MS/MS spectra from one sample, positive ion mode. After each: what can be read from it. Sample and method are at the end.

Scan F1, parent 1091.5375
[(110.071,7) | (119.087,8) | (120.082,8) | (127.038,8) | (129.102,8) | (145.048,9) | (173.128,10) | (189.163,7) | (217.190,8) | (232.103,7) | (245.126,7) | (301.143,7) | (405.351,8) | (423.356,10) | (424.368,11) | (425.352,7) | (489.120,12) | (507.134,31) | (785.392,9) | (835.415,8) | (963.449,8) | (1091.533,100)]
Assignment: Small ions: 173.128 C8H17N2O2+. Observed at 438 s.

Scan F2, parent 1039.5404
[(120.080,5) | (141.018,8) "C6H5O4+" | (145.048,24) "C6H9O4+" | (159.028,5) "C6H7O5+" | (201.164,5) "C15H21+" | (203.179,7) "C15H23+" | (205.159,5) "C14H21O+" | (205.193,5) "C15H25+" | (217.193,8) "C16H25+" | (218.196,5) | (225.070,8) | (405.348,22) | (423.361,100) "C30H47O+" | (424.364,33) | (425.370,8) | (441.373,11) | (567.401,14) | (568.405,12) | (581.379,7) "C36H53O6+" | (582.386,8) | (585.416,5) "C29H61O11+" | (599.394,9)]
Assignment: [M+H]+ of C53H82O20; probably 3-Rha(1-2)Ara(1-2)GluA-22-DDMP Soyasaponenol B (NMR), CC1=C(O)C(=O)CC(OC2CC(C)(C)CC3C4=CCC5C6(C)CCC(OC7OC(C(=O)O)C(O)C(O)C7OC7OCC(O)C(O)C7OC7OC(C)C(O)C(O)C7O)C(C)(CO)C6CCC5(C)C4(C)CCC23C)O1 or a near isomer. Class: Organooxygen compounds. Observed at 446 s.
Structure candidates for C53H82O20 [M+H]+, most likely first: 3-Rha(1-2)Ara(1-2)GluA-22-DDMP Soyasaponenol B (NMR), CC1=C(O)C(=O)CC(OC2CC(C)(C)CC3C4=CCC5C6(C)CCC(OC7OC(C(=O)O)C(O)C(O)C7OC7OCC(O)C(O)C7OC7OC(C)C(O)C(O)C7O)C(C)(CO)C6CCC5(C)C4(C)CCC23C)O1 0.78 | none of these 0.22

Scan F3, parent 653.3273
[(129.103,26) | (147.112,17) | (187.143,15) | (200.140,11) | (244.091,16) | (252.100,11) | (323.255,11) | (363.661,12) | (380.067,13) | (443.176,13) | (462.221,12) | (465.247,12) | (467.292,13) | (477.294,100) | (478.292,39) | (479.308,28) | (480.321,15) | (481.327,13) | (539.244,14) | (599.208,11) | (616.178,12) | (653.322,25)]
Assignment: Neutral losses: C6H8O6 to 477.294. Small ions: 147.112 C6H15N2O2+. Observed at 447 s.

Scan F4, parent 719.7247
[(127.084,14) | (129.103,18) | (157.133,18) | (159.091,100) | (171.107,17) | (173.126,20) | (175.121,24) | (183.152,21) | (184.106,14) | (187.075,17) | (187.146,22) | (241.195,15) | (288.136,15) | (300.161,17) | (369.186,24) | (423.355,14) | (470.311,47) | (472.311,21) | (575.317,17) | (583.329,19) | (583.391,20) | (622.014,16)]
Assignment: Small ions: 159.091 C10H11N2+, 157.133 C8H17N2O+. Commonly read as 159.091 (tryptophan immonium), though other structures fit. Observed at 452 s.

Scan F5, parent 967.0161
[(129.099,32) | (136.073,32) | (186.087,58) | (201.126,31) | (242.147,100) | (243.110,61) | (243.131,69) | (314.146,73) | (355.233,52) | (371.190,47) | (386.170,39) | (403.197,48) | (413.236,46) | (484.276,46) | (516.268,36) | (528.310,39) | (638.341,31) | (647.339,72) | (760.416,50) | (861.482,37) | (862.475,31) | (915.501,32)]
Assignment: Unknown. Observed at 459 s.

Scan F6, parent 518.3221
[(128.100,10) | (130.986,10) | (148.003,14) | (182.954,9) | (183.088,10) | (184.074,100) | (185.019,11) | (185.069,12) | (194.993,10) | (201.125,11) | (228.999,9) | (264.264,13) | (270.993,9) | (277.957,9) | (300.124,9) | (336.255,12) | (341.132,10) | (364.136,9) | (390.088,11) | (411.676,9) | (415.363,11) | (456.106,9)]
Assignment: Ion formula probably C26H49NO7P+. A better scan would help confirm this. Observed at 478 s.

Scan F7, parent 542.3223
[(124.999,11) "C2H6O4P+" | (146.984,5) "C4H4O4P+" | (147.108,2) | (162.940,2) | (166.113,2) | (167.081,2) | (183.142,3) | (183.949,3) | (184.073,100) "C5H15NO4P+" | (184.109,2) | (185.076,13) | (185.135,2) | (248.906,2) | (258.107,2) | (261.141,3) | (388.949,2) | (401.994,2) | (412.694,2) | (421.960,2) | (441.259,2) | (447.704,2) | (484.200,2)]
Assignment: The ion is C28H49NO7P+. Class: Glycerophospholipids. A better scan would help confirm this. Observed at 481 s.

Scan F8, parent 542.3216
[(130.995,5) | (139.044,4) | (145.105,4) | (156.068,4) | (165.089,4) | (184.072,100) "C5H15NO4P+" | (185.080,10) "C9H13O4+" | (222.903,4) | (258.114,5) | (265.161,4) | (277.078,4) | (288.115,5) | (297.123,5) "C15H22O4P+" | (323.205,4) | (331.106,4) | (335.250,6) | (377.685,4) | (467.572,5) | (467.736,5) | (481.235,14) | (482.225,5) | (494.351,4)]
Assignment: Likely formula C28H48NO7P ([M+H]+, ion C28H49NO7P+). Observed at 483 s.

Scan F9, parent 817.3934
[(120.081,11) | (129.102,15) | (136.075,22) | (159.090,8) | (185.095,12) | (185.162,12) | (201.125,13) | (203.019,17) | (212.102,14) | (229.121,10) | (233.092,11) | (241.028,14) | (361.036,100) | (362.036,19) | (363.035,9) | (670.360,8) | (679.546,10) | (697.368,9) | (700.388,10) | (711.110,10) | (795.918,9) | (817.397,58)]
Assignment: Small ions: 159.090 C10H11N2+. Observed at 485 s.

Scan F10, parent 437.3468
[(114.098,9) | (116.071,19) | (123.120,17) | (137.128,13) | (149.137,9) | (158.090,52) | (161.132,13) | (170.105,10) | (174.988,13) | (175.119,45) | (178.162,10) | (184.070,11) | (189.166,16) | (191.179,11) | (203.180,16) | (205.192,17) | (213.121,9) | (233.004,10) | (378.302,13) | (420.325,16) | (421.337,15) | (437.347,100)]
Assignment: Ion formula probably C24H45N4O3+. Observed at 498 s.

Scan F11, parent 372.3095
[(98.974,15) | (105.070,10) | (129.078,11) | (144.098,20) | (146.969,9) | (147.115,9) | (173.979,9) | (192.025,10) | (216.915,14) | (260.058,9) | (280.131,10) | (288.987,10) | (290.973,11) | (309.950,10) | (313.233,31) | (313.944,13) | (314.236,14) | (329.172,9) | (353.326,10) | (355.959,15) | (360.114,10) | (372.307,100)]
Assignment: The ion is C21H42NO4+. A better scan would help confirm this. Much of the strong signal is not assigned to this ion. Observed at 502 s.

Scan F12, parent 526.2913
[(91.056,6) | (95.085,10) "C7H11+" | (104.103,7) | (105.069,10) "C8H9+" | (106.074,7) | (107.082,6) | (117.069,6) "C9H9+" | (129.068,10) "C10H9+" | (131.083,10) | (133.101,21) "C10H13+" | (145.100,17) "C11H13+" | (147.116,9) "C11H15+" | (157.101,9) "C12H13+" | (159.114,12) | (161.133,6) "C12H17+" | (171.119,6) | (184.071,9) | (185.139,7) | (237.163,6) "C18H21+" | (354.278,14) "C24H36NO+" | (385.272,100) "C25H37O3+" | (386.275,47)]
Assignment: Ion formula probably C27H45NO7P+. Class: Glycerophospholipids. Observed at 504 s.

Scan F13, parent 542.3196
[(104.107,27) "C5H14NO+" | (125.001,6) | (146.982,29) "C2H5NaO4P+" | (147.987,2) | (166.062,2) | (184.072,70) | (185.075,6) | (319.194,2) | (337.198,3) | (337.272,14) "C21H37O3+" | (338.277,4) | (359.249,2) | (439.220,4) "C21H37NaO6P+" | (473.196,4) | (483.246,100) "C23H41NaO7P+ loss of C3H9N" | (484.250,29) | (485.255,10) | (502.338,4) | (503.197,2) | (503.346,2) | (540.310,2) | (542.318,17) "C26H50NNaO7P+ (precursor)"]
Assignment: Likely the lipid LPC 18:2 (C26H50NO7P, [M+Na]+). Observed at 507 s.

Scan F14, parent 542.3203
[(104.107,29) "C5H14NO+" | (109.101,2) | (119.082,2) | (125.001,11) | (146.981,26) "C2H5NaO4P+" | (166.060,2) | (184.073,100) | (185.078,6) | (258.108,2) | (319.191,2) | (337.270,13) "C19H38NaO3+" | (338.278,3) | (367.190,3) | (439.221,3) | (483.246,89) "C23H41NaO7P+ loss of C3H9N" | (484.250,16) | (485.254,7) | (503.187,4) | (520.347,4) | (526.326,3) | (539.807,3) | (542.323,8) "C26H50NNaO7P+ (precursor)"]
Assignment: Ion formula probably C26H50NNaO7P+. Class: Glycerophospholipids. Observed at 509 s.

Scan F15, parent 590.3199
[(104.106,16) "C5H14NO+" | (131.024,7) | (146.981,24) "C2H5NaO4P+" | (147.073,7) | (160.032,6) | (166.093,6) | (184.074,10) "C12H10NO+" | (227.184,10) | (240.100,8) "C15H14NO2+" | (271.142,6) "C12H25NaO3P+" | (285.190,7) | (316.029,7) | (344.128,6) | (385.268,11) | (401.683,7) | (407.249,8) | (487.222,6) | (520.316,7) "C29H47NO5P+ loss of CH3NaO2" | (531.244,100) "C27H41NaO7P+ loss of C3H9N" | (532.251,45) | (533.259,10) | (590.319,9) "C30H50NNaO7P+ (precursor)"]
Assignment: Tentatively the lipid LPC 22:6 (C30H50NO7P, [M+Na]+). Observed at 512 s.

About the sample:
Sample origin: Mus musculus
MS platform: maXis
Preparation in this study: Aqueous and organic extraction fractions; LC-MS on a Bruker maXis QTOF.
Sample: extract: aqueous
Study: Mouse dataset
MassIVE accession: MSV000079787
